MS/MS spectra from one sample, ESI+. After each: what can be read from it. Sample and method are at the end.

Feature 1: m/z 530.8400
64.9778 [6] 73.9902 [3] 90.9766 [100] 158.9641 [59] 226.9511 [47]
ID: Reads as salt cluster ion (C5H9O12Cl2Na7K+). Confidence 0.85. It comes off at 11.8 min.

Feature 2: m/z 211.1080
70.0655 [18](C4H8N+ (loss of C6H7NO3)) 86.0600 [18](C4H8NO+ (loss of C6H7NO2)) 114.0545 [6](C5H8NO2+ (loss of C5H7NO)) 182.9093 [4] 211.1078 [100](C10H15N2O3+ (precursor))
ID: Likely formula C10H14N2O3 ([M+H]+, ion C10H15N2O3+). Likely class: Carboxylic acids and derivatives. Confidence 0.71. It comes off at 11.1 min.
Structure candidates for C10H14N2O3 [M+H]+, most likely first: Cyclic-Pro-hyp, O=C1C2CC(O)CN2C(=O)C2CCCN12 0.35; NC1C=CCC2CCC(C(=O)O)N2C1=O 0.03; other 0.62

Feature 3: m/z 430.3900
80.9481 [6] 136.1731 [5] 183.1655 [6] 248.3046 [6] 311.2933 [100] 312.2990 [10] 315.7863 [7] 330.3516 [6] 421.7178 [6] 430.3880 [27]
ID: Candidate ion formulas, none certain: C25H52NO4+ (33% of fragment height). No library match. It comes off at 7.0 min.

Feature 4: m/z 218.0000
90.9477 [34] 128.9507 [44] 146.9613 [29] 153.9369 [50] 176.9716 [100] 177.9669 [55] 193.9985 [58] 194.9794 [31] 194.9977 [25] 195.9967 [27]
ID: Reads as inorganic or metal-containing ion. Confidence 0.80. It comes off at 12.0 min.

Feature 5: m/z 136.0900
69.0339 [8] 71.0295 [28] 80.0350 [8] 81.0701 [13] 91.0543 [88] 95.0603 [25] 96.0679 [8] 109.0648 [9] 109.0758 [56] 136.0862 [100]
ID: By mass alone: 109.0648 C7H9O+, 91.0543 C7H7+, 81.0701 C6H9+, 69.0339 C4H5O+. Possible markers: 91.0543 (benzyl or tropylium). Formula: undetermined. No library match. It comes off at 6.7 min.

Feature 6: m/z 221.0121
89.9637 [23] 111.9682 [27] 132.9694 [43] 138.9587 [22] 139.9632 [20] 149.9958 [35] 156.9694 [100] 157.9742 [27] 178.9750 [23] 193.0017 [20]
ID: Reads as inorganic or metal-containing ion. Confidence 0.80. It comes off at 12.0 min.

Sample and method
MS platform: Q Exactive
Run details: run type: blank; method: C18 RP-UHPLC positive mode, Q Exactive
Data set: SEED Grants - - Urine
